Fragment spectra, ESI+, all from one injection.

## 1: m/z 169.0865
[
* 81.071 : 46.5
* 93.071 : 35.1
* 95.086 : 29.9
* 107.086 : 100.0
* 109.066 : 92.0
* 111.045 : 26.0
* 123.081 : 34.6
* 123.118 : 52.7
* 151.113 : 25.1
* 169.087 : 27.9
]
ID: Main product ions: 109.066 C7H9O+, 107.086 C8H11+, 81.071 C6H9+. Ion C9H13O3+, likely [M+H]+ of C9H12O3; structure open. Elutes at 1167 s.

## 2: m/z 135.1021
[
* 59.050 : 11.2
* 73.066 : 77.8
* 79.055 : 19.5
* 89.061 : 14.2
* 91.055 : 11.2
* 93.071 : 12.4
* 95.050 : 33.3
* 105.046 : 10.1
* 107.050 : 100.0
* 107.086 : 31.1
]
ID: Main product ions: 89.061 C4H9O2+, 73.066 C4H9O+, 59.050 C3H7O+. Ion formula C6H15O3+; adduct and structure open. Elutes at 1168 s.

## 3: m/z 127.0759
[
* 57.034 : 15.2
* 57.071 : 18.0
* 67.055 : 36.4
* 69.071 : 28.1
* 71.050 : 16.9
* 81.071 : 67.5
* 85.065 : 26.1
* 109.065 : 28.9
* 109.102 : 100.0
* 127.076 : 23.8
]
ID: Peaks explained: 109.065 C7H9O+, 81.071 C6H9+, 67.055 C5H7+. Ion C7H11O2+, likely [M+H]+ of C7H10O2; structure open. Elutes at 1172 s.

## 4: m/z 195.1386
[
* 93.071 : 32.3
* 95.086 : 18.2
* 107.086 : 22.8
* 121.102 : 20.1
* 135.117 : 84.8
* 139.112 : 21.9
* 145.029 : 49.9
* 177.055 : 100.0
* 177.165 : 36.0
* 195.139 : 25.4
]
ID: Main product ions: 139.112 C9H15O+, 135.117 C10H15+, 121.102 C9H13+, 107.086 C8H11+, 95.086 C7H11+, 93.071 C7H9+. Ion formula C12H19O2+; adduct and structure open. Elutes at 1173 s.

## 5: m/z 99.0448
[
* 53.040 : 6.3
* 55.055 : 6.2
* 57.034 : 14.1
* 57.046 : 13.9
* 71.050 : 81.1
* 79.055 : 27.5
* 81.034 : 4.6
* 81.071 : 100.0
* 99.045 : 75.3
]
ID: Peaks explained: 71.050 C4H7O+, 57.034 C3H5O+, 53.040 C4H5+. Ion C5H7O2+, likely [M+H]+ of C5H6O2; structure open. Elutes at 1178 s.

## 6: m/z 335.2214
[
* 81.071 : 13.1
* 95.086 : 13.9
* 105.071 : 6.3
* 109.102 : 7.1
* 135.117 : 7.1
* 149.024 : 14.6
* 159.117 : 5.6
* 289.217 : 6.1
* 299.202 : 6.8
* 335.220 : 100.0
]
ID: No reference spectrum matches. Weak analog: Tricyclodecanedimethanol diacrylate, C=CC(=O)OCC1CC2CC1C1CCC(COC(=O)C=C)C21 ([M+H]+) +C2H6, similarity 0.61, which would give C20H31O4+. Ranked ion formulas (unconfirmed): C20H31O4+ 0.67. If C20H31O4+: fragment formulas: 299.202 C20H27O2+, 149.024 C8H5O3+, 135.117 C10H15+, 109.102 C8H13+, 95.086 C7H11+, 81.071 C6H9+. Mass differences fit 2 H2O to 299.202, CH2O2 to 289.217. Elutes at 1179 s.

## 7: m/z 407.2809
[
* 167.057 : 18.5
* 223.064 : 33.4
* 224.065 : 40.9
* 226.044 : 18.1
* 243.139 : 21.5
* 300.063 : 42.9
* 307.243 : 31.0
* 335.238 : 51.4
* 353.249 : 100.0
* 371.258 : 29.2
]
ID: Assigned ions: 353.249 C24H33O2+, 335.238 C24H31O+, 307.243 C23H31+. [M+H]+ of C24H38O5; best candidate, uncertain: 3-alpha-7-beta-12-keto, CC(CCC(=O)O)C1CCC2C3C(O)CC4CC(O)CCC4(C)C3CC(=O)C12C. Likely class: Steroids and steroid derivatives. Elutes at 1181 s.
Structure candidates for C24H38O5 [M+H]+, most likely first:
  3-alpha-7-beta-12-keto, CC(CCC(=O)O)C1CCC2C3C(O)CC4CC(O)CCC4(C)C3CC(=O)C12C: 69%
  other: 31%

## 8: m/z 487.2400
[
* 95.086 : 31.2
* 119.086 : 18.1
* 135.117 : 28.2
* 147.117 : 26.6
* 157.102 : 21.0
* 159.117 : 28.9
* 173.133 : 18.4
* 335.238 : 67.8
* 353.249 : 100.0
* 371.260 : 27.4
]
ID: Fragment formulas: 159.117 C12H15+, 135.117 C10H15+, 95.086 C7H11+. Ion C24H39O8S+, likely [M+H]+ of C24H38O8S; structure open. Likely class: Steroids and steroid derivatives. Elutes at 1182 s.
Structure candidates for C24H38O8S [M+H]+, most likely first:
  CC(CCC(=O)O)C1CCC2C3C(=O)C(O)C4CC(OS(=O)(=O)O)CCC4(C)C3CCC12C (in silico): 6%
  CC(CCC(=O)O)C1CCC2C3C(=O)C(OS(=O)(=O)O)C4CC(O)CCC4(C)C3CCC12C (in silico): 4%
  other: 90%

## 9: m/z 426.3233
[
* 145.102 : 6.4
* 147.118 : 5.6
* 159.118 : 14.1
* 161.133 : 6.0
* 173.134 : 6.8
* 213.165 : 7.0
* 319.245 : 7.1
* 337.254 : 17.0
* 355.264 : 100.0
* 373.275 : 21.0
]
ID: Assigned ions: 373.275 C24H37O3+, 355.264 C24H35O2+. [M+NH4]+ of C24H40O5, probably Muricholic acid, CC(CCC(=O)O)C1CCC2C3C(O)C(O)C4CC(O)CCC4(C)C3CCC12C. Likely class: Steroids and steroid derivatives. Elutes at 1182 s.
Structure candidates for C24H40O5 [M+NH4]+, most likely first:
  Muricholic acid, CC(CCC(=O)O)C1CCC2C3C(O)C(O)C4CC(O)CCC4(C)C3CCC12C: 72%
  CC(CCC(=O)O)C1CCC2C3C(O)CC4CC(O)CCC4(C)C3C(O)CC12C: 5%
  other: 23%

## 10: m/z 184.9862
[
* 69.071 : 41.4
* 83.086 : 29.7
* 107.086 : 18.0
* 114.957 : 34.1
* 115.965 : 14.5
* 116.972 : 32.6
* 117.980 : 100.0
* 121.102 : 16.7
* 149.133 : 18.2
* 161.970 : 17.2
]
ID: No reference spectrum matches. No formula scored well. Elutes at 1183 s.

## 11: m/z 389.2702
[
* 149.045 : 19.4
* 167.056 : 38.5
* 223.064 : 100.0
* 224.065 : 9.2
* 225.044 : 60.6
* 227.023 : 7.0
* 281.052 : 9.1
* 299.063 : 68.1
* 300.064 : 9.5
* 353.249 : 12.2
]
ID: Likely siloxane background ion. Elutes at 1185 s.

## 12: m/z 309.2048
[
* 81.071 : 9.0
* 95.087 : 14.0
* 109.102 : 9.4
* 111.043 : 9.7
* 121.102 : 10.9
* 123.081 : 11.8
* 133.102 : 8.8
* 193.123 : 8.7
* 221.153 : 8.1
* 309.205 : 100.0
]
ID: Best ion formula, uncertain: C16H30NaO4+. Elutes at 1186 s.

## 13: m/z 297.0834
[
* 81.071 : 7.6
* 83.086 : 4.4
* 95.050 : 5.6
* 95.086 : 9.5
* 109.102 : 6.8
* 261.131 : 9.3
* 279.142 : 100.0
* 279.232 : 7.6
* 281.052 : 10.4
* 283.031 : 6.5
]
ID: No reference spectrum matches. No formula scored well. Fragments with one fitting formula: 95.086 C7H11+, 95.050 C6H7O+, 81.071 C6H9+. Elutes at 1187 s.

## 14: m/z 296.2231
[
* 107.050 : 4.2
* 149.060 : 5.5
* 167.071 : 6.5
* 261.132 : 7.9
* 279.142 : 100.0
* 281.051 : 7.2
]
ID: Best ion formula, uncertain: C17H30NO3+. Another ion of the same compound would help confirm this. Some main peaks are unassigned, so the spectrum may be mixed. Elutes at 1189 s.

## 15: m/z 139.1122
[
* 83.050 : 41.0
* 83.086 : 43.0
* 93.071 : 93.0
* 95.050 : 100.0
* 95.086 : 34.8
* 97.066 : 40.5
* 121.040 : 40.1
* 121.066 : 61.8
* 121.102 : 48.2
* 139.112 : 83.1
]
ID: Assigned ions: 121.102 C9H13+, 95.050 C6H7O+, 93.071 C7H9+, 83.086 C6H11+. Ion C9H15O+, likely [M+H]+ of C9H14O; structure open. Elutes at 1192 s.

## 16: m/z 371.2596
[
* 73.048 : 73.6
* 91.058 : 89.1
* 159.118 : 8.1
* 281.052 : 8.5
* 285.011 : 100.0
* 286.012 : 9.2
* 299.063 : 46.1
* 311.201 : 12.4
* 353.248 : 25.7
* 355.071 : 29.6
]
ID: Likely siloxane background ion. Elutes at 1194 s.

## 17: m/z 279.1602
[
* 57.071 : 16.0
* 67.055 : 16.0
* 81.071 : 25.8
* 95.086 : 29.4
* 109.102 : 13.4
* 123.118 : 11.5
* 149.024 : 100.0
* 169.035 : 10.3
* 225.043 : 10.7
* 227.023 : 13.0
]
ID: Peaks explained: 149.024 C8H5O3+, 95.086 C7H11+, 81.071 C6H9+, 67.055 C5H7+. Tentatively Dibutyl phthalate, CCCCOC(=O)c1ccccc1C(=O)OCCCC or a related isomer (C16H22O4, [M+H]+). Likely class: Benzene and substituted derivatives. Elutes at 1195 s.
Structure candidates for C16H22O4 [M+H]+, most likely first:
  Dibutyl phthalate, CCCCOC(=O)c1ccccc1C(=O)OCCCC: 64%
  Diisobutyl phthalate, CC(C)COC(=O)c1ccccc1C(=O)OCC(C)C: 6%
  other: 30%

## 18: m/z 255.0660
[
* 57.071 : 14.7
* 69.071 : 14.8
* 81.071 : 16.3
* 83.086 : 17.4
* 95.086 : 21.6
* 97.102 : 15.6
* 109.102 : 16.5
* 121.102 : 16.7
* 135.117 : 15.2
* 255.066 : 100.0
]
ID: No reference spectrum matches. No formula scored well. Fragments with one fitting formula: 69.071 C5H9+, 57.071 C4H9+. Elutes at 1196 s.

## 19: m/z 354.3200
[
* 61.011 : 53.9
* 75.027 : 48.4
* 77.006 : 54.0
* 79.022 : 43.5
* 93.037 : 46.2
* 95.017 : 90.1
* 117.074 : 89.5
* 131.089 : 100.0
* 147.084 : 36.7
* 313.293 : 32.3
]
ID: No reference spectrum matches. No formula scored well. Elutes at 1197 s.

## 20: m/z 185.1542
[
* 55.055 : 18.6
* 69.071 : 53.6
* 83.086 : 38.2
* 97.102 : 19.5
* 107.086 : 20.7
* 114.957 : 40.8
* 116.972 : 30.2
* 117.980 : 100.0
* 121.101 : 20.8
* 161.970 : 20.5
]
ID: Main product ions: 121.101 C9H13+, 107.086 C8H11+, 97.102 C7H13+, 83.086 C6H11+, 69.071 C5H9+, 55.055 C4H7+. Ion C11H21O2+, likely [M+H]+ of C11H20O2; structure open. Elutes at 1197 s.

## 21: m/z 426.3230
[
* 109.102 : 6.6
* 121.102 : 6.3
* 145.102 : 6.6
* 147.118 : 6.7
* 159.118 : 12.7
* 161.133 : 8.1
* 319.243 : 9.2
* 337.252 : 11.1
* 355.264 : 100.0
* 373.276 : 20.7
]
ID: Main product ions: 373.276 C24H37O3+, 355.264 C24H35O2+, 161.133 C12H17+, 159.118 C12H15+, 147.118 C11H15+, 145.102 C11H13+. [M+NH4]+ of C24H40O5, probably Muricholic acid, CC(CCC(=O)O)C1CCC2C3C(O)C(O)C4CC(O)CCC4(C)C3CCC12C. Likely class: Steroids and steroid derivatives. Elutes at 1198 s.
Structure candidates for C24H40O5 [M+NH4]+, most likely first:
  Muricholic acid, CC(CCC(=O)O)C1CCC2C3C(O)C(O)C4CC(O)CCC4(C)C3CCC12C: 71%
  CC(CCC(=O)O)C1CCC2C3C(O)CC4CC(O)CCC4(C)C3C(O)CC12C: 5%
  other: 24%

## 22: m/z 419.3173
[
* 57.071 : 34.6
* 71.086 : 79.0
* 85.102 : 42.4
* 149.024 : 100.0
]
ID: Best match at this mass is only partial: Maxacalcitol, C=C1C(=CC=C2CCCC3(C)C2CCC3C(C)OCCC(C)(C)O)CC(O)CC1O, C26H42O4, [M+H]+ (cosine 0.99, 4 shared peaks). Ranked ion formulas (unconfirmed): C26H43O4+ 0.85. If right, neutral C26H42O4, [M+H]+. If C26H43O4+: peaks explained: 149.024 C8H5O3+, 85.102 C6H13+, 71.086 C5H11+. Elutes at 1199 s.

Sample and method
Sample origin: Mus musculus
Instrument: Q-Exactive
Study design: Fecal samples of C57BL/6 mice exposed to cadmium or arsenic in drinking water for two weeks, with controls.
Strain: C57BL/6
Time: 2 weeks exposure
Medium: drinking water
Material: feces
Method: nanoLC Q-Exactive positive DDA
Dataset: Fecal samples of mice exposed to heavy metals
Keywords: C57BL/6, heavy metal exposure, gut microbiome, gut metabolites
